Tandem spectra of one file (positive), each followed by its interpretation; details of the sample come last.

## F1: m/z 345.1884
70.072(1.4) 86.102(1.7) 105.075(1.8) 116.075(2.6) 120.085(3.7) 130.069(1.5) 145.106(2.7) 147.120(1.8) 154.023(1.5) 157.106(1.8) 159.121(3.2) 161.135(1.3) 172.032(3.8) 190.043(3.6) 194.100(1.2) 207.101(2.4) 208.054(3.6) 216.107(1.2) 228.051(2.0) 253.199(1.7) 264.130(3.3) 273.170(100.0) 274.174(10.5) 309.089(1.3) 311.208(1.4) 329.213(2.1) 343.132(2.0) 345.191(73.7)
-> Ion formula probably C21H29O2S+. This scan alone may not settle the call. Estimated probability 0.72. tR 4.0 min.
Peaks: 273.170 C18H25S+; 345.191 C21H29O2S+ precursor
Ranked candidates for C21H28O2S [M+H]+: CC(=O)C1CCC2C3CC4SCC5(CCC(=O)C=C45)C3CCC12C 25%; CC(=O)C1CCC2C3CC4=C5CC(=O)CCC5(CS4)C3CCC12C 5%; not listed 70%

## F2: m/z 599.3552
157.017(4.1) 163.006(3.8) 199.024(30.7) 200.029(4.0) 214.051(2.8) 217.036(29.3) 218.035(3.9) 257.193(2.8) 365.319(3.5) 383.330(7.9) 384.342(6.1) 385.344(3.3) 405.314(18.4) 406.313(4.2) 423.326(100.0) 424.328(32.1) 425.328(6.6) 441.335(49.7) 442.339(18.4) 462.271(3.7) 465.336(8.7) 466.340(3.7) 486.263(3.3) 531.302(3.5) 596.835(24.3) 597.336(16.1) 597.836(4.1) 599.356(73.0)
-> Likely formula C33H52O8 ([M+Na]+, ion C33H52NaO8+). Class: Steroids and steroid derivatives. This ion alone may not settle the call. Estimated probability 0.78. tR 6.5 min.
Peaks: 217.036 C8H9O7+; 405.314 C27H42NaO+; 423.326 C27H44NaO2+; 441.335 C27H46NaO3+; 599.356 C33H52NaO8+ precursor

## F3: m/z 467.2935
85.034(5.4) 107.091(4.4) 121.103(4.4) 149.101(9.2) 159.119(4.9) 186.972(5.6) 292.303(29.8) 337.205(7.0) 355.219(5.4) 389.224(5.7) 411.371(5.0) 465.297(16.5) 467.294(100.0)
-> Not annotated. tR 7.0 min.

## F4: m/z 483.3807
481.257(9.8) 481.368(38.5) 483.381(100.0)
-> Ion formula probably C30H52NaO3+. This scan alone may not settle the call. tR 8.3 min.

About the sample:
Species: Mus musculus
Acquired on: impact
Run details: treatment: uninfected control; health: healthy; extract: 50% methanol; latitude and longitude as deposited: 32.84 N, 117.26 W; material: feces; infection phase: post; time: day 28 post-infection; method: LC-MS C18 positive ESI, maXis Impact
Tags: Chagas, fecal, Trypanosoma cruzi
